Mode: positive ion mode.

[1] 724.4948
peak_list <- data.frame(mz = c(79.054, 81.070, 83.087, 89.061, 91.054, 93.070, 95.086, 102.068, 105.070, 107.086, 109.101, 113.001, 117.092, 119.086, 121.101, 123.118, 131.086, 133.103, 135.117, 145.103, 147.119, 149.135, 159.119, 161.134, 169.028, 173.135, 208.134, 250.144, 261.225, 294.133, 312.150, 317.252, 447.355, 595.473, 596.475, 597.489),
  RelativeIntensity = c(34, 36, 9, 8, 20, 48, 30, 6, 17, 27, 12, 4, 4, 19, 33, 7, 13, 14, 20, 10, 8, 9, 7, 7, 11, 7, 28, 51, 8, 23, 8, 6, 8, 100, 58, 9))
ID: Best ion formula, uncertain: C40H71NO8P+. Confidence 0.82. Elutes at 6.6 min.
Peak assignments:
  79.054 C6H7+
  81.070 C6H9+
  83.087 C6H11+
  91.054 C7H7+
  93.070 C7H9+
  95.086 C7H11+
  105.070 C8H9+
  107.086 C8H11+
  109.101 C8H13+
  119.086 C9H11+
  121.101 C9H13+
  131.086 C10H11+
  135.117 C10H15+
  208.134 C12H18NO2+
  250.144 C14H20NO3+
  294.133 C15H20NO5+
  597.489 C39H65O4+

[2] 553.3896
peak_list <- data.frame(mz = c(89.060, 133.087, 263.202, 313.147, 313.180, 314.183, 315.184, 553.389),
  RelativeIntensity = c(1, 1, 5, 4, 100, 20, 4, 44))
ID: Likely formula C30H58O5S ([M+Na]+, ion C30H58NaO5S+). Confidence 0.71. Elutes at 6.7 min.
Possible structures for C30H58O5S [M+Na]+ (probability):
  0.37 Didodecyl 3,3'-sulphinylbispropionate, CCCCCCCCCCCCOC(=O)CC[S+]([O-])CCC(=O)OCCCCCCCCCCCC
  0.63 none of these
Peak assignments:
  313.180 C15H30NaO3S+
  553.389 precursor

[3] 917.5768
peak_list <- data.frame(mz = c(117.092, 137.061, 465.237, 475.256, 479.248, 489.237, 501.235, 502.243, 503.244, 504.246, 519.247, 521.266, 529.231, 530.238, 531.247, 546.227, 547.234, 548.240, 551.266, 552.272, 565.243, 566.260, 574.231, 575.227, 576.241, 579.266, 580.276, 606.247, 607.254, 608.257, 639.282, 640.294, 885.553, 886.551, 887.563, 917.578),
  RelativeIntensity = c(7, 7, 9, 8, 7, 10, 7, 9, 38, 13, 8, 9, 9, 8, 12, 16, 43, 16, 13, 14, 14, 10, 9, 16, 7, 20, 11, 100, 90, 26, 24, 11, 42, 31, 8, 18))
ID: Neutral losses: CH4O to 885.553. Low-mass fragments fit 117.092 C6H13O2+. No formula scored well. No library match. Elutes at 6.7 min.

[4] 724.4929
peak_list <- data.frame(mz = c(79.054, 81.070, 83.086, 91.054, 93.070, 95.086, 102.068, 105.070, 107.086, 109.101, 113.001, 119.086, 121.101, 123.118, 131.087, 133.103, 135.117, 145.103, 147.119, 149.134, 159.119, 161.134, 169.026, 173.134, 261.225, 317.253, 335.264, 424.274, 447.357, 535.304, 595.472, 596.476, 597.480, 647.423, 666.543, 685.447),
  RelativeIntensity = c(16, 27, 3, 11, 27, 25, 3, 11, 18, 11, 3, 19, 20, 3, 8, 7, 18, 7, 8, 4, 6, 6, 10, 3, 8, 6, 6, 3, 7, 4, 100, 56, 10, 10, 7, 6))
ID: Likely CCC=CCC=CCC=CCCCCCCCC(=O)OCC(COP(=O)(O)OC)OC(=O)CCCCCCCC=CCC=CCC=CCC or a close isomer (C40H67O8P, [M+NH4]+). Confidence 0.78. Elutes at 6.7 min.
Possible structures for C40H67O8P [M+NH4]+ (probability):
  0.78 CCC=CCC=CCC=CCCCCCCCC(=O)OCC(COP(=O)(O)OC)OC(=O)CCCCCCCC=CCC=CCC=CCC
  0.22 none of these
Peak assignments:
  79.054 C6H7+
  81.070 C6H9+
  91.054 C7H7+
  93.070 C7H9+
  95.086 C7H11+
  105.070 C8H9+
  107.086 C8H11+
  109.101 C8H13+
  119.086 C9H11+
  121.101 C9H13+
  135.117 C10H15+
  169.026 C4H10O5P+

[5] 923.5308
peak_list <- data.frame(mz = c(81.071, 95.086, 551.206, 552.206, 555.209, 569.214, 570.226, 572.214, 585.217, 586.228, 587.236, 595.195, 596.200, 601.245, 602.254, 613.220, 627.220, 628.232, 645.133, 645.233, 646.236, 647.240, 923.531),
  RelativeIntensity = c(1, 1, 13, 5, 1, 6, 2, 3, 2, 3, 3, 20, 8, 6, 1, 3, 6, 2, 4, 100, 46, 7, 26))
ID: Likely formula C55H72N4O7 ([M+Na]+, ion C55H72N4NaO7+). Class: Tetrapyrroles and derivatives. This ion alone may not settle the call. Confidence 0.82. Elutes at 6.7 min.
Peak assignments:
  595.195 C34H28N4NaO5+
  627.220 C35H32N4NaO6+
  923.531 precursor

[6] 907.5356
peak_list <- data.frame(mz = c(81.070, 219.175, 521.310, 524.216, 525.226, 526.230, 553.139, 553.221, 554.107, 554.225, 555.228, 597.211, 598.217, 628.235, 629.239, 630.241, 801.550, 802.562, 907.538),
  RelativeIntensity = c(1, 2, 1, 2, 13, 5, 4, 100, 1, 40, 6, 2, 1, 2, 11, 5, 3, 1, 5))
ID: Best ion formula, uncertain: C55H72N4NaO6+. Confidence 0.51. Elutes at 6.7 min.
Possible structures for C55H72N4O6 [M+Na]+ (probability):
  0.13 Pheophytin-b, C=Cc1c(C)c2cc3nc(c4c5[nH]c(cc6nc(cc1[nH]2)C(C=O)=C6CC)c(C)c5C(=O)C4C(=O)OC)C(CCC(=O)OCC=C(C)CCCC(C)CCCC(C)CCCC(C)C)C3C
  0.87 none of these

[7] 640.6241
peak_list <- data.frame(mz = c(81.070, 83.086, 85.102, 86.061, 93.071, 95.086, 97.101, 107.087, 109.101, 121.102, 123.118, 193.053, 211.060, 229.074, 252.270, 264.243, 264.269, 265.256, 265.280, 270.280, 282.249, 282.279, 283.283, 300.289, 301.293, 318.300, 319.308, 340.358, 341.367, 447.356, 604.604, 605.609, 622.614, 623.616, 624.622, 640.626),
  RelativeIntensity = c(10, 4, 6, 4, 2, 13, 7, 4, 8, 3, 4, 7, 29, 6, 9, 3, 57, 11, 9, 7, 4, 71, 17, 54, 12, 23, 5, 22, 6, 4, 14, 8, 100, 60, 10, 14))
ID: Probably Cer 40:0;O3, C40H81NO4, as [M+H]+. Confidence 0.74. Elutes at 6.7 min.
Peak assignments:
  81.070 C6H9+
  83.086 C6H11+
  85.102 C6H13+
  86.061 C4H8NO+
  95.086 C7H11+
  97.101 C7H13+
  109.101 C8H13+
  264.269 C18H34N+
  270.280 C17H36NO+
  282.279 C18H36NO+
  300.289 C18H38NO2+
  318.300 C18H40NO3+
  340.358 C22H46NO+
  604.604 C40H78NO2+ loss of 2 H2O
  622.614 C40H80NO3+ loss of H2O
  640.626 precursor

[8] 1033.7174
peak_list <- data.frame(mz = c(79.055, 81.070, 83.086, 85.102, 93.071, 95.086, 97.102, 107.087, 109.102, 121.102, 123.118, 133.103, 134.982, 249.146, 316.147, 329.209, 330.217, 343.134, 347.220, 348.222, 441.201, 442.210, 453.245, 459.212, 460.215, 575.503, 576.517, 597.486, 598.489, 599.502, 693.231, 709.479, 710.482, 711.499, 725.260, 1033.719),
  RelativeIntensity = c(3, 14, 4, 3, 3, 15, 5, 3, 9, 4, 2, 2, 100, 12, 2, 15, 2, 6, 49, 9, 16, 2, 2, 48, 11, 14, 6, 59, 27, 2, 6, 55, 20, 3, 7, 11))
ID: Low-mass fragments fit 95.086 C7H11+, 81.070 C6H9+. No formula scored well. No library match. Elutes at 6.7 min.

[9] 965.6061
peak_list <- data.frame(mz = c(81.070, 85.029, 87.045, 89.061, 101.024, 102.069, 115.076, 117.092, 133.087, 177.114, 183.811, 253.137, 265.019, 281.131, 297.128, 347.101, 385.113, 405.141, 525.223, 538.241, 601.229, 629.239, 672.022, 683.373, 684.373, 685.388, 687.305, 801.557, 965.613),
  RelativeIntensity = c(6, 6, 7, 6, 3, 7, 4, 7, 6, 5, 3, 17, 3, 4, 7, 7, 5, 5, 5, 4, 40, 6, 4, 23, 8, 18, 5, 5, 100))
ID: Best ion formula, uncertain: C51H91NaO13P+. This scan alone may not settle the call. Confidence 0.73. Elutes at 6.8 min.
Peak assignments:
  81.070 C6H9+
  85.029 C4H5O2+
  87.045 C4H7O2+
  101.024 C4H5O3+
  115.076 C6H11O2+
  117.092 C6H13O2+
  297.128 C22H17O+
  347.101 C16H21NaO5P+
  683.373 C30H61NaO13P+
  685.388 C30H63NaO13P+
  965.613 precursor

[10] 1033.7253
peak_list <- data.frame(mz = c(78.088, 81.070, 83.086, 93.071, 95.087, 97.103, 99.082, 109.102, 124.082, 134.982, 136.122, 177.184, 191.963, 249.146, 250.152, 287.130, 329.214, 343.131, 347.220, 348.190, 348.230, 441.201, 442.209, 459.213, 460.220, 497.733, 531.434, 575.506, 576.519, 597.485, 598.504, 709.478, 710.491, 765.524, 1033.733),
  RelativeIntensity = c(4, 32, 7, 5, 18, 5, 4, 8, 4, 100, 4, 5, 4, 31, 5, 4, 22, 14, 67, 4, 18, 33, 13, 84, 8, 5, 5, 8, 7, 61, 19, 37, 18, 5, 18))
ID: Low-mass fragments fit 83.086 C6H11+, 81.070 C6H9+. No formula scored well. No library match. Elutes at 6.8 min.

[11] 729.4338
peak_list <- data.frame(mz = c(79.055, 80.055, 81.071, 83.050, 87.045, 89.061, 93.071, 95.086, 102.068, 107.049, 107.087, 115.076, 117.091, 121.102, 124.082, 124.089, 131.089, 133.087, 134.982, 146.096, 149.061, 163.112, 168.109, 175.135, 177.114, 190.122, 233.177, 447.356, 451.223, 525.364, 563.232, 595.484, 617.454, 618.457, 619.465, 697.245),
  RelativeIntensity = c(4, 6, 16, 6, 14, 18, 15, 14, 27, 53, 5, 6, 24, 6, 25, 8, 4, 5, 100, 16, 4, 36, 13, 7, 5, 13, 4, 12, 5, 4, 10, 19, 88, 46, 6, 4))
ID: Low-mass fragments fit 163.112 C11H15O+, 146.096 C10H12N+, 107.049 C7H7O+, 95.086 C7H11+, 83.050 C5H7O+, 81.071 C6H9+. No formula scored well. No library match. Elutes at 6.9 min.

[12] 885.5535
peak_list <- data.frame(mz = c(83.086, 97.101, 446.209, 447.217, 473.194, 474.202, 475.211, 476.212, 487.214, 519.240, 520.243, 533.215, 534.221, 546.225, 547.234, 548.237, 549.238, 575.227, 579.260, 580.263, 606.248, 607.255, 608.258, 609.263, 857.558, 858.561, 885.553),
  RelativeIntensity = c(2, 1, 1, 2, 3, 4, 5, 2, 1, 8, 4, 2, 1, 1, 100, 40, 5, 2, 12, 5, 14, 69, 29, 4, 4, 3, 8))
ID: Likely formula C55H72N4O6 ([M+H]+, ion C55H73N4O6+). Confidence 0.89. Elutes at 6.9 min.
Possible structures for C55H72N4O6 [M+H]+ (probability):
  0.30 C=CC1=C(C)C2=NC1=CC1=NC(=C(CC)C1=CO)C=c1[nH]c3c(c1C)C(=O)C(C(=O)OC)C=3C1=NC(=C2)C(C)C1CCC(=O)OCC=C(C)CCCC(C)CCCC(C)CCCC(C)C
  0.07 C=CC1=C(C)C2=NC1=CC1=NC(=CC3=NC4=C(C5=NC(=C2)C(C)C5CCC(=O)OCC=C(C)CCCC(C)CCCC(C)CCCC(C)C)C(O)(C(=O)OC)C(=O)C4=C3C)C(CC)=C1C
  0.04 C=CC1=C2C=C3N=C(C=c4[nH]c5c(c4C)C(=O)C(C(=O)OC)C=5C4=NC(=CC(=N2)C1=CO)C(C)C4CCC(=O)OCC=C(C)CCCC(C)CCCC(C)CCCC(C)C)C(CC)=C3C
  0.59 none of these
Peak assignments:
  474.202 C27H28N3O5+
  475.211 C29H31O6+
  519.240 C32H31N4O3+
  547.234 C33H31N4O4+
  579.260 C34H35N4O5+
  606.248 C35H34N4O6+•
  607.255 C35H35N4O6+
  885.553 precursor

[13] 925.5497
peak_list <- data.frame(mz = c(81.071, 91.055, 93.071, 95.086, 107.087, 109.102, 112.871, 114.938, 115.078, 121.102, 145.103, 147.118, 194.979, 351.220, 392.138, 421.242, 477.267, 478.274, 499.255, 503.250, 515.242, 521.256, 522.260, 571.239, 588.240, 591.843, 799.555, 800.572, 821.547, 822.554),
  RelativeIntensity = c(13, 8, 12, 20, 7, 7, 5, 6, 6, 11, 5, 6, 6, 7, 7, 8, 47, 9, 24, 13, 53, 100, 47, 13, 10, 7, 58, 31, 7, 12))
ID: Best ion formula, uncertain: C55H74N4NaO7+. This ion alone may not settle the call. Confidence 0.59. Elutes at 6.9 min.
Peak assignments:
  81.071 C6H9+
  91.055 C7H7+
  93.071 C7H9+
  95.086 C7H11+
  107.087 C8H11+
  109.102 C8H13+
  121.102 C9H13+
  421.242 C19H34N4NaO5+
  571.239 C31H36N2NaO7+
  588.240 C37H34NO6+
  799.555 C52H71N4O3+
  800.572 C53H74N3O3+
  822.554 C53H73N3NaO3+

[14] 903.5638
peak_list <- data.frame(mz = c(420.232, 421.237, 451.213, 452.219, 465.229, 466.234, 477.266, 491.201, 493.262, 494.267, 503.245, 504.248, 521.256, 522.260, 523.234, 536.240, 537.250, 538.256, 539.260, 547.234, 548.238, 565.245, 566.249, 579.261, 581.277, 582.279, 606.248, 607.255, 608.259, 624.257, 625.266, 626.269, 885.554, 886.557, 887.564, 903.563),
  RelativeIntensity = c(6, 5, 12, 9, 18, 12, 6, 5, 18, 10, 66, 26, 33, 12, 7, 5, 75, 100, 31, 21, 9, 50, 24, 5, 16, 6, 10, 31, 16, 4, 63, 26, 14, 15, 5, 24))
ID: Likely formula C55H74N4O7 ([M+H]+, ion C55H75N4O7+). Class: Tetrapyrroles and derivatives. This scan alone may not settle the call. Confidence 0.72. Elutes at 6.9 min.
Possible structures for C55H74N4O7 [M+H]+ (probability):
  0.09 C=Cc1c(C)c2cc3nc(c4c5nc(cc6[nH]c(cc1[nH]2)c(C)c6CC)C(C)=C5C(=O)OC4(O)C(=O)OC)C(CCC(=O)OCC=C(C)CCCC(C)CCCC(C)CCCC(C)C)C3C
  0.05 CCC1=C(C)C2=NC1=CC1=C(C)C3=C(O)C(O)(C(=O)OC)C(=C4NC(=CC5=NC(=C2)C(C(C)=O)=C5C)C(C)C4CCC(=O)OCC=C(C)CCCC(C)CCCC(C)CCCC(C)C)C3=N1
  0.86 none of these
Peak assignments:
  420.232 C30H30NO+
  452.219 C25H30N3O5+
  466.234 C26H32N3O5+
  491.201 C36H27O2+
  523.234 C31H31N4O4+
  536.240 C29H34N3O7+
  537.250 C32H33N4O4+
  538.256 C29H36N3O7+
  547.234 C33H31N4O4+
  565.245 C33H33N4O5+
  579.261 C34H35N4O5+
  581.277 C34H37N4O5+
  606.248 C37H36NO7+
  607.255 C35H35N4O6+
  625.266 C35H37N4O7+
  885.554 C55H73N4O6+ loss of H2O
  886.557 C55H74N4O6+•
  903.563 precursor

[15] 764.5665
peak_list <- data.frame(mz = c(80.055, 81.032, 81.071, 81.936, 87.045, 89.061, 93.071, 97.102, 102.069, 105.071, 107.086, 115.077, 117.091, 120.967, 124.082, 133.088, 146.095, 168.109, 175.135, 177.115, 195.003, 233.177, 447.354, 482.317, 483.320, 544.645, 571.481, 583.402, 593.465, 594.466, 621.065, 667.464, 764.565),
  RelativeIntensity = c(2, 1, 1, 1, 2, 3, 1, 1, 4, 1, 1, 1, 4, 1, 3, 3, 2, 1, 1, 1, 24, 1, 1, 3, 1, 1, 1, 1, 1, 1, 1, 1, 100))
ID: Best ion formula, uncertain: C42H79NNaO9+. This scan alone may not settle the call. Elutes at 6.9 min.

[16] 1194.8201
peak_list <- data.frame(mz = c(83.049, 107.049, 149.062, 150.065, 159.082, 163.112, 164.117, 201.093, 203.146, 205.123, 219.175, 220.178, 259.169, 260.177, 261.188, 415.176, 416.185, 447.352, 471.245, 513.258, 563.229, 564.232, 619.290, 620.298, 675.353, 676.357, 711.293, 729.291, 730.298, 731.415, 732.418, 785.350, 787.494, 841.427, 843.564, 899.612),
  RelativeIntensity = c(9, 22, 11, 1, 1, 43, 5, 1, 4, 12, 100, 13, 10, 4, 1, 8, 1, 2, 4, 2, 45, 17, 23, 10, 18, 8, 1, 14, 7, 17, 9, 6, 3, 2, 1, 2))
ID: Likely Antioxidant 1010, CC(C)(C)c1cc(CCC(=O)OCC(COC(=O)CCc2cc(C(C)(C)C)c(O)c(C(C)(C)C)c2)(COC(=O)CCc2cc(C(C)(C)C)c(O)c(C(C)(C)C)c2)COC(=O)CCc2cc(C(C)(C)C)c(O)c(C(C)(C)C)c2)cc(C(C)(C)C)c1O (C73H108O12, [M+NH4]+). Confidence 0.83. Elutes at 6.9 min.
Possible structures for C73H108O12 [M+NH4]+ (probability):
  0.83 Antioxidant 1010, CC(C)(C)c1cc(CCC(=O)OCC(COC(=O)CCc2cc(C(C)(C)C)c(O)c(C(C)(C)C)c2)(COC(=O)CCc2cc(C(C)(C)C)c(O)c(C(C)(C)C)c2)COC(=O)CCc2cc(C(C)(C)C)c(O)c(C(C)(C)C)c2)cc(C(C)(C)C)c1O
  0.17 none of these
Peak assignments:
  83.049 C5H7O+
  107.049 C7H7O+ hydroxybenzyl
  163.112 C11H15O+
  205.123 C13H17O2+
  219.175 C15H23O+
  259.169 C17H23O2+
  415.176 C23H27O7+
  675.353 C40H51O9+
  729.291 C41H45O12+
  731.415 C44H59O9+
  785.350 C45H53O12+

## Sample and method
Sample origin: Zea mays with Bacillus subtilis
Instrument: Q-Exactive
Study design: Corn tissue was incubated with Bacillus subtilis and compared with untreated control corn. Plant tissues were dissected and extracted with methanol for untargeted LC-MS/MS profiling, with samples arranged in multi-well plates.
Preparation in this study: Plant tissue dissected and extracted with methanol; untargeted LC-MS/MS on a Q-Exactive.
Treatment: Bacillus subtilis inoculation
Material: corn plant tissue
Extract: methanol
Study: Corn-Bacillus Interaction V
Accession: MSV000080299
